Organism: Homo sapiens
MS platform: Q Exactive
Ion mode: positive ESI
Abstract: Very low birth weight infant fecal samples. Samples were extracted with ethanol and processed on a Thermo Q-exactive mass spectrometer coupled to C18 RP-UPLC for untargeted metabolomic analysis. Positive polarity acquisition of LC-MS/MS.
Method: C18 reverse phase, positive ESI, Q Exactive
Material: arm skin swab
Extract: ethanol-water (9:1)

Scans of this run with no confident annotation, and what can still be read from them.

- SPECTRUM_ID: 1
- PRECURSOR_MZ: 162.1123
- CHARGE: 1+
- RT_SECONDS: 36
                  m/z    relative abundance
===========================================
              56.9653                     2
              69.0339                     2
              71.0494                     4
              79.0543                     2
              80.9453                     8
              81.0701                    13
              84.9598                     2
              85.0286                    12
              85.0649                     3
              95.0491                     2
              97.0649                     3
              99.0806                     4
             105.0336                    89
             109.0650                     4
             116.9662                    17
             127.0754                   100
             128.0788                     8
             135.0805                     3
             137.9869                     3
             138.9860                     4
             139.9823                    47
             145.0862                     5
Ion C7H16NO3+, likely [M+NH4]+ of C7H12O3; structure open. Much of the strong signal is not assigned to this ion.

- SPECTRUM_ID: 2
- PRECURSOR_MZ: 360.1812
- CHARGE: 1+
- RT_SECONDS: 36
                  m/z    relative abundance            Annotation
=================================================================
              85.0287                    20             C4H5O2+
              97.0287                     5             C5H5O2+
             105.0336                    38              C7H5O+
             127.0391                    16             C6H7O3+
             129.0183                    17             C5H5O4+
             140.0684                    11
             145.0493                    11             C6H9O4+
             146.8155                     3
             149.0602                    12             C9H9O2+
             157.0833                     6
             163.0755                   100           C10H11O2+
             164.0790                    11
             167.0703                    18            C9H11O3+
             179.1178                     5
             181.0496                     4
             185.0806                     6            C9H13O4+
             197.1286                    59
             198.1317                     5
             199.1445                    24
             203.0533                     5
             213.0449                     3
             215.0595                    14
Tentatively Di(propylene glycol) dibenzoate, CC(COCC(C)OC(=O)c1ccccc1)OC(=O)c1ccccc1 or a related isomer (C20H22O5, [M+NH4]+). (p = 0.60).
Chance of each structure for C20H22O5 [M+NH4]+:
- Di(propylene glycol) dibenzoate, CC(COCC(C)OC(=O)c1ccccc1)OC(=O)c1ccccc1, p=0.33
- 2-(2-benzoyloxypropoxy)propyl benzoate, CC(COC(=O)c1ccccc1)OCC(C)OC(=O)c1ccccc1, p=0.11
- 3-(3-benzoyloxypropoxy)propyl benzoate, O=C(OCCCOCCCOC(=O)c1ccccc1)c1ccccc1, p=0.08
- 2-(1-benzoyloxypropan-2-yloxy)propyl benzoate, CC(COC(=O)c1ccccc1)OC(C)COC(=O)c1ccccc1, p=0.06
- other, p=0.42

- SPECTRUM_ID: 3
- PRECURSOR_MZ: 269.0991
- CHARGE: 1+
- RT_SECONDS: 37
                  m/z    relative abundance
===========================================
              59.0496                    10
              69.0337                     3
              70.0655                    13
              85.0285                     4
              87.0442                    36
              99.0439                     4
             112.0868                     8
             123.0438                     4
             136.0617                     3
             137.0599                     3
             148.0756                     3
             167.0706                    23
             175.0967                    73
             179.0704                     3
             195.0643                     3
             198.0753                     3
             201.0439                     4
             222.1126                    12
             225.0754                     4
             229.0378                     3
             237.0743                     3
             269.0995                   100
By mass alone: 87.0442 C4H7O2+, 85.0285 C4H5O2+, 59.0496 C3H7O+.

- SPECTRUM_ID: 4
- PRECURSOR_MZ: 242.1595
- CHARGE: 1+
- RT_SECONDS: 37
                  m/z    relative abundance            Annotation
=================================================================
              70.0655                    84
              71.0495                     8              C4H7O+
              81.0700                     7               C6H9+
              87.0442                    64             C4H7O2+
              95.0492                    17              C6H7O+
              99.0442                    16             C5H7O2+
             107.0855                     8              C8H11+
             109.0650                     9              C7H9O+
             109.1013                     8              C8H13+
             112.0870                    61
             119.0855                     8
             123.0804                    11
             135.0803                     7
             137.0596                     7
             137.0962                     7
             155.0930                   100
             156.0973                     9
             165.0912                     8
             175.0967                    56 C8H15O4+ (loss of CH9NO2)
             183.0652                     8
             224.0918                     8
             242.1582                     8           precursor
Best ion formula, uncertain: C9H24NO6+. This scan alone may not settle the call. (p = 0.69)

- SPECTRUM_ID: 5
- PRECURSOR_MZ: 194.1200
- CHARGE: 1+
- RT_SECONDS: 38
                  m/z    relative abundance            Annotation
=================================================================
              58.0656                     9              C3H8N+
              59.0497                     7              C3H7O+
              69.0338                     3              C4H5O+
              81.0700                     3               C6H9+
              83.0493                     3              C5H7O+
              87.0442                    26             C4H7O2+
              89.0598                    34
              93.0698                     2               C7H9+
              95.0491                     3 C6H7O+ (loss of C5H9NO)
             107.0493                     3 C7H7O+ (loss of C4H9NO)
             107.0856                     3 C8H11+ (loss of C3H5NO2)
             111.0440                     3 C6H7O2+ (loss of C5H9N)
             133.0861                     8
             135.0442                    32 C8H7O2+ (loss of C3H9N)
             135.0805                     5 C9H11O+ (loss of C2H5NO)
             138.0661                     3
             148.1118                     2 C10H14N+ (loss of CH2O2)
             149.0598                     3 C9H9O2+ (loss of C2H7N)
             149.0965                     3 C10H13O+ (loss of CH3NO)
             170.9732                     3
             176.1081                     3 C11H14NO+ (loss of H2O)
             194.1177                   100           precursor
Ion C11H16NO2+, likely [M+H]+ of C11H15NO2; structure open. (p = 0.86)

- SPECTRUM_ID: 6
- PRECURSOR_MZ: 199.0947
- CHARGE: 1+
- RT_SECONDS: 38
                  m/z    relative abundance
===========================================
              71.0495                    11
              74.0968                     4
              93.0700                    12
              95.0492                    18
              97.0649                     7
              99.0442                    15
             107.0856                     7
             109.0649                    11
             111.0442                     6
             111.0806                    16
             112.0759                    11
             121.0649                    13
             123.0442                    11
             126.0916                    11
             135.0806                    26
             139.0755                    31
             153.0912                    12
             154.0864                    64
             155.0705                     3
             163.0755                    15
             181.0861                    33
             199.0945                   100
By mass alone: 107.0856 C8H11+, 93.0700 C7H9+.

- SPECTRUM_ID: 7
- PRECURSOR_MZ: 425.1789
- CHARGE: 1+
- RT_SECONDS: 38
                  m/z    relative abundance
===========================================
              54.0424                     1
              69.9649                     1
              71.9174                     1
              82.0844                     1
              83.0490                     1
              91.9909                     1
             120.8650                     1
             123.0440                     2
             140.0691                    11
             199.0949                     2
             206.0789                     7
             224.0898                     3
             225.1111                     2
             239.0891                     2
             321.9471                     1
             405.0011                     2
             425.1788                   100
The ion is C19H30NaO9+. This ion alone may not settle the call.

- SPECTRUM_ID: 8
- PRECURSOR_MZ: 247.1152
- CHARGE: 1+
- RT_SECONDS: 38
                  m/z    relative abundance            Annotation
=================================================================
              56.0499                     3
              74.0603                     4
              85.0648                     3
              86.0601                     4
              89.0235                     3
              99.0441                     7             C5H7O2+
             102.0551                    13
             109.0648                     4
             113.0599                     4             C6H9O2+
             125.0595                     3
             127.0755                     4
             155.1067                     4
             167.1071                     5
             173.0484                     4
             184.0968                     8
             185.1161                     4 C8H18NaO3+ (loss of CH2O3)
             195.1014                     3
             202.1080                     7
             215.0894                   100 C8H16NaO5+ (loss of CH4O)
             216.0930                     7
             219.0551                     4
             247.1154                    45           precursor
Best ion formula, uncertain: C9H20NaO6+. This scan alone may not settle the call. (p = 0.74)
